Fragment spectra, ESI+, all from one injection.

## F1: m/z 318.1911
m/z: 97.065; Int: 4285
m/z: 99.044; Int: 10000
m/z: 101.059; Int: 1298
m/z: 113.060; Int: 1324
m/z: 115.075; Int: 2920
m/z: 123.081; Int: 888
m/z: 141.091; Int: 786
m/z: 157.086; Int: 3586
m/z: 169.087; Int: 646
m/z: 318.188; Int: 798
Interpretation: Fragments: 157.086 C8H13O3+, 115.075 C6H11O2+, 113.060 C6H9O2+, 101.059 C5H9O2+, 99.044 C5H7O2+, 97.065 C6H9O+. C15H28NO6+; most likely C15H24O6 as [M+NH4]+. No structure assigned. It comes off at 3.6 min.
Candidates for C15H24O6 [M+NH4]+, with the chance of each: 11% CC=COC1C(C2COC(C)(C)O2)OC2OC(C)(C)OC21; 89% other

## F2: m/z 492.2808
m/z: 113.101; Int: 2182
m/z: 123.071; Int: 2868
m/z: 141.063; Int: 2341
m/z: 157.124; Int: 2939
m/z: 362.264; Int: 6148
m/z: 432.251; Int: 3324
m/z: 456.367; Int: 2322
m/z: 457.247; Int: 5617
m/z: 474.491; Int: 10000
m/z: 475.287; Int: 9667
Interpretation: The ion is C23H42NO10+. A better scan would help confirm this. It comes off at 3.2 min.

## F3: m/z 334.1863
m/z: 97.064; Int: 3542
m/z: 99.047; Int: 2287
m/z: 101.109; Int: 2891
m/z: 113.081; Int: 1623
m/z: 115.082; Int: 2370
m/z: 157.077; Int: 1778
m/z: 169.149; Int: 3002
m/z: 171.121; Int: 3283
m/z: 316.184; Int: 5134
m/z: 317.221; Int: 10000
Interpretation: The ion is C15H28NO7+. A better scan would help confirm this. It comes off at 3.3 min.

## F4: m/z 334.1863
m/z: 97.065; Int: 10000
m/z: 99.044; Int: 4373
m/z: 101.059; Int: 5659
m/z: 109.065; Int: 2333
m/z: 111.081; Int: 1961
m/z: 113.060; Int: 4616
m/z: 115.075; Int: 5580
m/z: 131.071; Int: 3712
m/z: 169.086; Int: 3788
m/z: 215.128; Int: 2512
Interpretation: C15H28NO7+; most likely C15H24O7 as [M+NH4]+. No structure assigned. A better scan would help confirm this. It comes off at 3.4 min.

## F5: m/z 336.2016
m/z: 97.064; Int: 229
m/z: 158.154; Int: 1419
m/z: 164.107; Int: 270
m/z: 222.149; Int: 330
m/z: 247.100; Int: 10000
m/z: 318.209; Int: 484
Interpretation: Ion formula probably C15H30NO7+. A better scan would help confirm this. It comes off at 3.4 min.

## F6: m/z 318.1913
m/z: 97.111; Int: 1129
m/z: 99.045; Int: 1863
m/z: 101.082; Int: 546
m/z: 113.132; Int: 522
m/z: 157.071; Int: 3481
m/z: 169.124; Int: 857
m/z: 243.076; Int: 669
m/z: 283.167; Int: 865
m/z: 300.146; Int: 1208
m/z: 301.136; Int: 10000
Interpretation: The ion is C15H28NO6+. A better scan would help confirm this. Some main peaks are unassigned, so the spectrum may be mixed. It comes off at 3.3 min.

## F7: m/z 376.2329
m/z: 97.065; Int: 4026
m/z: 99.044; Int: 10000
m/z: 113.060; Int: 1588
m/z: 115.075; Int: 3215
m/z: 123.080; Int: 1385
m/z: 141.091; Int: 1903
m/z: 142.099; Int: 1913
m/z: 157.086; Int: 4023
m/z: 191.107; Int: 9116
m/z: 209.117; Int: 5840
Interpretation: C18H34NO7+; most likely C18H30O7 as [M+NH4]+. No structure assigned. A better scan would help confirm this. It comes off at 3.2 min.

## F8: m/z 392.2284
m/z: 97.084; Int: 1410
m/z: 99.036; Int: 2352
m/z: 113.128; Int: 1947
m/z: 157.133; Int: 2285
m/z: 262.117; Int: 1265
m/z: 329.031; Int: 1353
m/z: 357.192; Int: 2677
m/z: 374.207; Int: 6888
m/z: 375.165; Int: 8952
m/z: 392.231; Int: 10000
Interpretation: Mass differences fit H2O + NH3 to 357.192. Small ions: 157.133 C8H17N2O+. It comes off at 3.0 min.

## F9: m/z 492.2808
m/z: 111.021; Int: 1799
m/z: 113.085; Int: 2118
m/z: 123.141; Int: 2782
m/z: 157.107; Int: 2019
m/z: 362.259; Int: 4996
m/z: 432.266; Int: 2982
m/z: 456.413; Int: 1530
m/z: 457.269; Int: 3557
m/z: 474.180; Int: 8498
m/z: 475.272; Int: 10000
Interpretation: The ion is C23H42NO10+. A better scan would help confirm this. Some main peaks are unassigned, so the spectrum may be mixed. It comes off at 3.6 min.

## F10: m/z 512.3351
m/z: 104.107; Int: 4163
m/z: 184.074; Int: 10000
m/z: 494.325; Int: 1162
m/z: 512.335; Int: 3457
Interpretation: Mass differences fit H2O to 494.325. Assigned ions: 494.325 C24H49NO7P+, 184.074 C5H15NO4P+, 104.107 C5H14NO+. Tentatively the lipid LPC 16:0;O (C24H50NO8P, [M+H]+). It comes off at 3.8 min.

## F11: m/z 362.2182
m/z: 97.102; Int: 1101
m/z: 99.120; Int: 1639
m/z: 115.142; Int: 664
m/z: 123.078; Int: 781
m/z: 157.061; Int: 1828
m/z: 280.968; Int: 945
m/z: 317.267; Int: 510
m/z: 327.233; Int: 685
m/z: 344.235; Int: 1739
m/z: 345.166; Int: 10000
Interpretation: The ion is C17H32NO7+. A better scan would help confirm this. It comes off at 2.8 min.

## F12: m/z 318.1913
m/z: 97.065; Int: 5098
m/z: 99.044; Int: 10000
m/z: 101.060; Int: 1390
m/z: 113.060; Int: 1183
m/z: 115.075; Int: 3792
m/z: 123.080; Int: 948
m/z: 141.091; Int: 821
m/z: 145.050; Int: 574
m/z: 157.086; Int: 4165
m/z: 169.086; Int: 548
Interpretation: Assigned ions: 157.086 C8H13O3+, 99.044 C5H7O2+, 97.065 C6H9O+. C15H28NO6+; most likely C15H24O6 as [M+NH4]+. No structure assigned. It comes off at 3.1 min.
Candidates for C15H24O6 [M+NH4]+, with the chance of each: 11% CC=COC1C(C2COC(C)(C)O2)OC2OC(C)(C)OC21; 89% other

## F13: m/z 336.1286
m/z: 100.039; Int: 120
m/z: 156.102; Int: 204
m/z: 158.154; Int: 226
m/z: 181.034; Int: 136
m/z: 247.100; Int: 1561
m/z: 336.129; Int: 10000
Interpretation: Small ions: 156.102 C8H14NO2+, 100.039 C4H6NO2+. It comes off at 3.0 min.

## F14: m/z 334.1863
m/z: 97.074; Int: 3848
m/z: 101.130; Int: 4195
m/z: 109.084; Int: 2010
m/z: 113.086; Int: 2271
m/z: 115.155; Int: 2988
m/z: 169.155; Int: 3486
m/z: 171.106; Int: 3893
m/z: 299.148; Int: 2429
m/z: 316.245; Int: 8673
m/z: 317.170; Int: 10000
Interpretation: The ion is C15H28NO7+. A better scan would help confirm this. It comes off at 3.4 min.

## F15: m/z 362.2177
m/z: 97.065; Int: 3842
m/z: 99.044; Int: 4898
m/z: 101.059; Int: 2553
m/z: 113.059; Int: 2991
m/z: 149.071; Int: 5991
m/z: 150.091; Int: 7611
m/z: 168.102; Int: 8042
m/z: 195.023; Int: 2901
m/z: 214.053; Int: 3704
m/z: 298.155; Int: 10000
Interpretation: The ion is C17H32NO7+. A better scan would help confirm this. It comes off at 3.0 min.

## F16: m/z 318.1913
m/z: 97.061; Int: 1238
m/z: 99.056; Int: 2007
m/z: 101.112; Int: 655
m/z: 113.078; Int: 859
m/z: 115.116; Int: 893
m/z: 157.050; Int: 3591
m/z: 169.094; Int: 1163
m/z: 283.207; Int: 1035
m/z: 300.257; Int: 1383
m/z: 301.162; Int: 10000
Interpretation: The ion is C15H28NO6+. A better scan would help confirm this. It comes off at 2.9 min.

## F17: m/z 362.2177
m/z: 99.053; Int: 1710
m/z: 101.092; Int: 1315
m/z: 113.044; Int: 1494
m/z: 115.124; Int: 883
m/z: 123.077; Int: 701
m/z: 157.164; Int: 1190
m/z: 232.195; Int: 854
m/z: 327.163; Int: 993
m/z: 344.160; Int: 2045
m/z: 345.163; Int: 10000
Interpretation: The ion is C17H32NO7+. A better scan would help confirm this. It comes off at 3.2 min.

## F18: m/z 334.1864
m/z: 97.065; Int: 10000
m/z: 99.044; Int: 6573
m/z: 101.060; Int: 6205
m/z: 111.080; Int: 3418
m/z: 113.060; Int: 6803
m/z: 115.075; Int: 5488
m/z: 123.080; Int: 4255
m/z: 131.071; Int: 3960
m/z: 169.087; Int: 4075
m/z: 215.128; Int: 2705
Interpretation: C15H28NO7+; most likely C15H24O7 as [M+NH4]+. No structure assigned. A better scan would help confirm this. It comes off at 3.6 min.

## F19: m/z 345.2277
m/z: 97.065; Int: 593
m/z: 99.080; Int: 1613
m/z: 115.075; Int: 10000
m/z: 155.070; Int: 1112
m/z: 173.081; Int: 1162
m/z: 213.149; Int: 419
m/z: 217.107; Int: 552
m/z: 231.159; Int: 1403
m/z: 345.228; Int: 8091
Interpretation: Small ions: 173.081 C8H13O4+, 155.070 C8H11O3+, 115.075 C6H11O2+, 99.080 C6H11O+, 97.065 C6H9O+. Formula candidates: C18H33O6+ 0.63. Top candidate: [M+H]+ of C18H32O6. It comes off at 3.0 min.

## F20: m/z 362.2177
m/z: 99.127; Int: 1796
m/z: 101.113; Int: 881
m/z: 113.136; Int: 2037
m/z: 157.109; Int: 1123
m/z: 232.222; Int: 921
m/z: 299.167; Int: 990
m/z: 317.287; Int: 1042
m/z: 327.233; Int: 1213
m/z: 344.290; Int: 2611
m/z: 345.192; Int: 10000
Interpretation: Mass differences fit NH3 to 345.192. C17H32NO7+; most likely C17H28O7 as [M+NH4]+. No structure assigned. A better scan would help confirm this. It comes off at 3.0 min.

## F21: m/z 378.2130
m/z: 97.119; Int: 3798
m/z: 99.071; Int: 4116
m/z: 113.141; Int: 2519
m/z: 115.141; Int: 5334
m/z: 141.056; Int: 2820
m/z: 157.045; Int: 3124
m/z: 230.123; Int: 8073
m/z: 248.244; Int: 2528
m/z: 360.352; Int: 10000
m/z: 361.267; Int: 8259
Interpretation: No confident match or formula. It comes off at 2.8 min.

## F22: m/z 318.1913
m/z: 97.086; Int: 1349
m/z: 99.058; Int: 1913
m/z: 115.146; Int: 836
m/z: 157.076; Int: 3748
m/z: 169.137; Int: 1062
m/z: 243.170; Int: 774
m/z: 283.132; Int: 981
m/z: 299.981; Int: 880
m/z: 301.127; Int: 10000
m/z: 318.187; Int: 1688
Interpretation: The ion is C15H28NO6+. A better scan would help confirm this. Some main peaks are unassigned, so the spectrum may be mixed. It comes off at 3.1 min.

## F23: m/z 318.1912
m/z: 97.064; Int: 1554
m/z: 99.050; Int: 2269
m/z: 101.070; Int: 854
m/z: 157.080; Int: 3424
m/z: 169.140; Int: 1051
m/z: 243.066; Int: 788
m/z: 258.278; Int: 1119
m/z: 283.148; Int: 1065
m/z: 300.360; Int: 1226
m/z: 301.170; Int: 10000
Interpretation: Ion formula probably C15H28NO6+. Some main peaks are unassigned, so the spectrum may be mixed. It comes off at 3.4 min.

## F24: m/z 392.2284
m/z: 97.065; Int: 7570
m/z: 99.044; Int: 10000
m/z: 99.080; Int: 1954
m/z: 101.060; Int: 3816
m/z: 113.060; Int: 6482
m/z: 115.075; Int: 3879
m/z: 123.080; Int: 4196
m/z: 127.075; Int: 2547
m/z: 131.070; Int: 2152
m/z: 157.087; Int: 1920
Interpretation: Peaks explained: 113.060 C6H9O2+, 99.044 C5H7O2+, 97.065 C6H9O+. Ion formula probably C18H34NO8+. It comes off at 2.9 min.

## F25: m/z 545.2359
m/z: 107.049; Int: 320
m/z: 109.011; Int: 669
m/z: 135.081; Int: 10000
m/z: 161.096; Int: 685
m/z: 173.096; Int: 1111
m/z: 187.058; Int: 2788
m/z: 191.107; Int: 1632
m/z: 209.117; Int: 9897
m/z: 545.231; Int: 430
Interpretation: Formula candidates: C27H38NaO10+ 0.66. Top candidate: [M+Na]+ of C27H38O10. Assuming C27H38NaO10+: fragments: 209.117 C12H17O3+, 135.081 C9H11O+. It comes off at 3.1 min.

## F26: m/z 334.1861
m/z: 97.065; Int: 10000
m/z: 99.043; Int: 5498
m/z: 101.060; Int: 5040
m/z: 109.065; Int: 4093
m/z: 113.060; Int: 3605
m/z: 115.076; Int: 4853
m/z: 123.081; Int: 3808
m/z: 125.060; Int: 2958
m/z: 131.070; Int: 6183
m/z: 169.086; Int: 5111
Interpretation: C15H28NO7+; most likely C15H24O7 as [M+NH4]+. No structure assigned. A better scan would help confirm this. It comes off at 3.8 min.

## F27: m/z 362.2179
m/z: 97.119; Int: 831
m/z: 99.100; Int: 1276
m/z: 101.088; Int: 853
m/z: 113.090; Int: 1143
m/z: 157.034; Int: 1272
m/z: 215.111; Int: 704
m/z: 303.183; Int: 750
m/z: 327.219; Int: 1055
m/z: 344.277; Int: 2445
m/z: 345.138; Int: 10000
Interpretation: Ion formula probably C17H32NO7+. A better scan would help confirm this. Some main peaks are unassigned, so the spectrum may be mixed. It comes off at 3.5 min.

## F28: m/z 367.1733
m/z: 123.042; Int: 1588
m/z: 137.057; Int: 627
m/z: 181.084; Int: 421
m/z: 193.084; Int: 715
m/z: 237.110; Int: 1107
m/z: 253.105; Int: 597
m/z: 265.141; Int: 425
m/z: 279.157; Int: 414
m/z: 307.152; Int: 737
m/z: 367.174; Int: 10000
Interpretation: Mass differences fit C2H4O2 to 307.152. Main product ions: 307.152 C15H24NaO5+, 237.110 C11H18NaO4+, 193.084 C9H14NaO3+, 123.042 C5H8NaO2+. C17H28NaO7+; most likely C17H28O7 as [M+Na]+. No structure assigned. It comes off at 2.8 min.

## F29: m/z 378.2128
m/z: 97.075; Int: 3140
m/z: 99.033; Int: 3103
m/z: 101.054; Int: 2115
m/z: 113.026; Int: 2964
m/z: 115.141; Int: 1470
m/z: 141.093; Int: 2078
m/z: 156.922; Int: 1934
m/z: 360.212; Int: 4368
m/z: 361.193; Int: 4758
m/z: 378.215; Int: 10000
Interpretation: Unassigned. It comes off at 3.0 min.

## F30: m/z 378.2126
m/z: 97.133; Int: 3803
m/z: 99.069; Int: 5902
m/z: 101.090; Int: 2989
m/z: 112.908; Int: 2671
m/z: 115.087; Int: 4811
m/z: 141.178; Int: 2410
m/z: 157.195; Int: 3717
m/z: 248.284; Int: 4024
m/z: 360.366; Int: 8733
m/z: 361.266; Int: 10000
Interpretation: Ion formula probably C17H32NO8+. A better scan would help confirm this. Some main peaks are unassigned, so the spectrum may be mixed. It comes off at 3.3 min.

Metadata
Sample origin: Homo sapiens
Instrument: LTQ Velos ETD
Clinical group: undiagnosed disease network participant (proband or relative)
Method: LC-MS/MS lipidomics positive mode
Material: blood plasma
Dataset: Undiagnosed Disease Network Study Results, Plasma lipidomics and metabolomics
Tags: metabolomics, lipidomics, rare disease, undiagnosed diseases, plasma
